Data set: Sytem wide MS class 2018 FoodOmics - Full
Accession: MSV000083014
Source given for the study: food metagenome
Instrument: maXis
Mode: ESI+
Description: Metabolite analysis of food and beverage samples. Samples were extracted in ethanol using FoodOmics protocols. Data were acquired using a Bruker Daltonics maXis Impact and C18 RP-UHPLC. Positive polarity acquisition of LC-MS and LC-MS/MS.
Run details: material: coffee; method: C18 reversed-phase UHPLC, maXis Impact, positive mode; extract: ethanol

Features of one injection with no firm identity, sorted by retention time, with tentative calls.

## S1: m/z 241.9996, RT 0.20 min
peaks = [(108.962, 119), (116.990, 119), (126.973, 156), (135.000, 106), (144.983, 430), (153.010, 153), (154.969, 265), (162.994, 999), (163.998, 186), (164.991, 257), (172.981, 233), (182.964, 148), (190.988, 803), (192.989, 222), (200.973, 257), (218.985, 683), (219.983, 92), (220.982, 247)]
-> Reads as inorganic or metal-containing ion. This scan alone may not settle the call. (p = 0.74)

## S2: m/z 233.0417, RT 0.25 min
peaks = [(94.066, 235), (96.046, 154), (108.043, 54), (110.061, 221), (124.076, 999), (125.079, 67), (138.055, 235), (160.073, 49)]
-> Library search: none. No confident formula.

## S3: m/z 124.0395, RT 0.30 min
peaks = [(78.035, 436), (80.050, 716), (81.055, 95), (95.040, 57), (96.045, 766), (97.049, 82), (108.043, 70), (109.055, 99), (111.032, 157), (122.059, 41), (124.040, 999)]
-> [M+H]+ of C6H5NO2, probably nicotinic acid, O=C(O)c1cccnc1. Likely class: Pyridines and derivatives. This scan alone may not settle the call. (p = 0.79).
Ranked candidates for C6H5NO2 [M+H]+: 0.79 nicotinic acid, O=C(O)c1cccnc1; 0.04 1,4-dihydrofuro[3,4-b]pyrrol-6-one, O=C1OCc2cc[nH]c21; 0.17 other
Peaks: 80.050: C5H6N+ (loss of CO2); 96.045: C5H6NO+ (loss of CO); 111.032: C5H5NO2+•; 124.040: C6H6NO2+ (precursor)

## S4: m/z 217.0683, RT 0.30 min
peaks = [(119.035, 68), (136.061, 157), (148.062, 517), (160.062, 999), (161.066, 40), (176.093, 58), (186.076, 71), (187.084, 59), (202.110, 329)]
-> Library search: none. No confident formula. Low-mass fragments fit 119.035 C4H7O4+.

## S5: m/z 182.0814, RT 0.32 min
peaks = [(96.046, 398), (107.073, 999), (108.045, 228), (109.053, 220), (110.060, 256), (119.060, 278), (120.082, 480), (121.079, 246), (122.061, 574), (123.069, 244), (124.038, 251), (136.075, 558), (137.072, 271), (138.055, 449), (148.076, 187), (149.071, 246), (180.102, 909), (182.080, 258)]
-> C9H12NO3+; most likely C9H11NO3 as [M+H]+. No structure assigned. (p = 0.75).
Peaks: 107.073: C7H9N+•; 108.045: C6H6NO+ (loss of C3H6O2); 109.053: C6H7NO+•; 110.060: C6H8NO+ (loss of C3H4O2); 120.082: C8H10N+ (loss of CH2O3); 122.061: C7H8NO+ (loss of C2H4O2); 136.075: C8H10NO+ (loss of CH2O2); 138.055: C7H8NO2+ (loss of C2H4O); 182.080: C9H12NO3+ (precursor)

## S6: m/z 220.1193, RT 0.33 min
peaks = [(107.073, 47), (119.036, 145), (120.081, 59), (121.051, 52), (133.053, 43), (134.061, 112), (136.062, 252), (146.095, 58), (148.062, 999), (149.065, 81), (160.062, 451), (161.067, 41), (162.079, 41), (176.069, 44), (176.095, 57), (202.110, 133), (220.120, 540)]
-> [M+H]+ of C10H13N5O; best candidate, uncertain: Zeatin, CC(=CCNc1nc[nH]c2ncnc1-2)CO. Likely class: Imidazopyrimidines. (p = 0.51).
Ranked candidates for C10H13N5O [M+H]+: 0.51 Zeatin, CC(=CCNc1nc[nH]c2ncnc1-2)CO; 0.07 CC1(C)OC1CNc1ncnc2nc[nH]c12 (in silico); 0.04 3-ethyl-1-(7H-purin-6-yl)azetidin-3-ol, CCC1(O)CN(c2ncnc3nc[nH]c23)C1; 0.38 other
Peaks: 119.036: C5H3N4+; 120.081: C8H10N+; 121.051: C5H5N4+ (loss of C5H9NO); 134.061: C8H8NO+ (loss of C2H6N4); 136.062: C5H6N5+ (loss of C5H8O); 148.062: C6H6N5+ (loss of C4H8O); 160.062: C7H6N5+ (loss of C3H8O); 202.110: C10H12N5+ (loss of H2O)

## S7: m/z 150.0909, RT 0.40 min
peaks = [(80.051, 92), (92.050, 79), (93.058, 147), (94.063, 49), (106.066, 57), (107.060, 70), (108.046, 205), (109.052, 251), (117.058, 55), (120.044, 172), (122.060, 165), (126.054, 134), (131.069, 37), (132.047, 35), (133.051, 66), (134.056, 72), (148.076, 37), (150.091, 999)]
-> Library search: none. No confident formula. Precursor loses C2H4 to 122.060. Low-mass fragments fit 122.060 C7H8NO+, 107.060 C6H7N2+, 106.066 C7H8N+, 92.050 C6H6N+.

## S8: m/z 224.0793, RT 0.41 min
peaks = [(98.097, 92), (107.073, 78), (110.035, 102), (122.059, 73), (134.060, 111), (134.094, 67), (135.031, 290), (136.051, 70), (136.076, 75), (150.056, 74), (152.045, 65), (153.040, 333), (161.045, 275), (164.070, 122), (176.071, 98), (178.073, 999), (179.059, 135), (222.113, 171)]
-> C8H10N5O3+; most likely C8H9N5O3 as [M+H]+. No structure assigned. (p = 0.88).
Peaks: 110.035: C4H4N3O+; 135.031: C5H3N4O+ (loss of C3H7NO2); 136.051: C6H6N3O+ (loss of C2H4N2O2); 152.045: C6H6N3O2+ (loss of C2H4N2O); 153.040: C5H5N4O2+ (loss of C3H5NO); 161.045: C7H5N4O+ (loss of CH5NO2); 164.070: C7H8N4O+•; 178.073: C7H8N5O+ (loss of CH2O2)

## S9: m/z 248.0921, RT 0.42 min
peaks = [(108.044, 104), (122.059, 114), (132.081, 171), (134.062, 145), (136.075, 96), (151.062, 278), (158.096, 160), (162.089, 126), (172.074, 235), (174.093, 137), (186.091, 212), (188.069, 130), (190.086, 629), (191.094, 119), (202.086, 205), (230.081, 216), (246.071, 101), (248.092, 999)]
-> C13H14NO4+; most likely C13H13NO4 as [M+H]+. No structure assigned. This scan alone may not settle the call. (p = 0.78).
Peaks: 108.044: C6H6NO+; 132.081: C9H10N+; 151.062: C8H9NO2+•; 158.096: C11H12N+ (loss of C2H2O4); 186.091: C12H12NO+ (loss of CH2O3); 190.086: C11H12NO2+ (loss of C2H2O2); 191.094: C11H13NO2+•; 202.086: C12H12NO2+ (loss of CH2O2); 248.092: C13H14NO4+ (precursor)

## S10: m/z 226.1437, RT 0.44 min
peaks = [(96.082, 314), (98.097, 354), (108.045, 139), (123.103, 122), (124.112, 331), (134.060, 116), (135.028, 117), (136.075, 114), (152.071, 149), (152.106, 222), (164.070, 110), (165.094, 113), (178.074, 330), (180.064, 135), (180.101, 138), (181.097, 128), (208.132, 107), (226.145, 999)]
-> Ion formula C12H20NO3+; adduct and structure open. This scan alone may not settle the call.

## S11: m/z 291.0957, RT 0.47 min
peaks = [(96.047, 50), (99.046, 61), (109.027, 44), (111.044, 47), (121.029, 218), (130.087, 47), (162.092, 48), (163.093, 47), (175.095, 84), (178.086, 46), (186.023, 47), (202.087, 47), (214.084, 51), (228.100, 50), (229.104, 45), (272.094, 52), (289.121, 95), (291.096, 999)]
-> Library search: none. No confident formula. Low-mass fragments fit 111.044 C6H7O2+.

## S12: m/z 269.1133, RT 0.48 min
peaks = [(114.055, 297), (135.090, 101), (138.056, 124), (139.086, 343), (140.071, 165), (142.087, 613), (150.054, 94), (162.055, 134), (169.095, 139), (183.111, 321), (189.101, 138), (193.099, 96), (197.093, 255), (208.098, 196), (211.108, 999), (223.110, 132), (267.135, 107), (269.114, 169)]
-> Tentative composition C12H17N2O5+. (p = 0.69).
Peaks: 114.055: C5H8NO2+; 138.056: C7H8NO2+; 139.086: C7H11N2O+; 140.071: C7H10NO2+; 142.087: C7H12NO2+; 150.054: C8H8NO2+; 162.055: C9H8NO2+; 197.093: C9H13N2O3+ (loss of C3H4O2); 208.098: C11H14NO3+ (loss of CH3NO2); 211.108: C10H15N2O3+ (loss of C2H2O2); 269.114: C12H17N2O5+ (precursor)

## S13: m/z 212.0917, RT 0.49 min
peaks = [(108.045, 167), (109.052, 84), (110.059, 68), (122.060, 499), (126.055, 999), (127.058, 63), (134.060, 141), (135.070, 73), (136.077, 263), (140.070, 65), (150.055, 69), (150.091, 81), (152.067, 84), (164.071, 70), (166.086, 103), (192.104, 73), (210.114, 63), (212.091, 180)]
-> C10H14NO4+; most likely C10H13NO4 as [M+H]+. No structure assigned. (p = 0.72).
Peaks: 108.045: C6H6NO+; 122.060: C7H8NO+ (loss of C3H6O3); 126.055: C6H8NO2+ (loss of C4H6O2); 134.060: C8H8NO+ (loss of C2H6O3); 136.077: C8H10NO+ (loss of C2H4O3); 150.055: C8H8NO2+ (loss of C2H6O2); 150.091: C9H12NO+ (loss of CH2O3); 164.071: C9H10NO2+ (loss of CH4O2); 166.086: C9H12NO2+ (loss of CH2O2); 212.091: C10H14NO4+ (precursor)

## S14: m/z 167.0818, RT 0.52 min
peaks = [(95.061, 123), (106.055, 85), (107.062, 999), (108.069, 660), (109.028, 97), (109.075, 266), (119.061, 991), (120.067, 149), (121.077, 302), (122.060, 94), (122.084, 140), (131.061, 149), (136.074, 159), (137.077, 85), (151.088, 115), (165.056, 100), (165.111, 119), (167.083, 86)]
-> Ion formula C8H11N2O2+; adduct and structure open. This ion alone may not settle the call. (p = 0.98).
Peaks: 95.061: C5H7N2+ (loss of C3H4O2); 108.069: C6H8N2+•; 109.028: C6H5O2+ (loss of C2H6N2); 119.061: C7H7N2+ (loss of CH4O2); 121.077: C7H9N2+ (loss of CH2O2); 122.060: C7H8NO+ (loss of CH3NO); 122.084: C7H10N2+•; 131.061: C8H7N2+ (loss of 2 H2O); 167.083: C8H11N2O2+ (precursor)

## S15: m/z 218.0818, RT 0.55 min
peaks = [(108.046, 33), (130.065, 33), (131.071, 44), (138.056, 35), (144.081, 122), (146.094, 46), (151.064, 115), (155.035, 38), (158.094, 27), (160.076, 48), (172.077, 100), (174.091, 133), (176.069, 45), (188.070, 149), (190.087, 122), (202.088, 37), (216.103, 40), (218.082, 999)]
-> C12H12NO3+; most likely C12H11NO3 as [M+H]+. No structure assigned. (p = 0.81).
Peaks: 108.046: C6H6NO+; 130.065: C9H8N+ (loss of C3H4O3); 138.056: C7H8NO2+ (loss of C5H4O); 144.081: C10H10N+ (loss of C2H2O3); 151.064: C8H9NO2+•; 160.076: C10H10NO+ (loss of C2H2O2); 188.070: C11H10NO2+ (loss of CH2O); 190.087: C11H12NO2+ (loss of CO); 218.082: C12H12NO3+ (precursor)
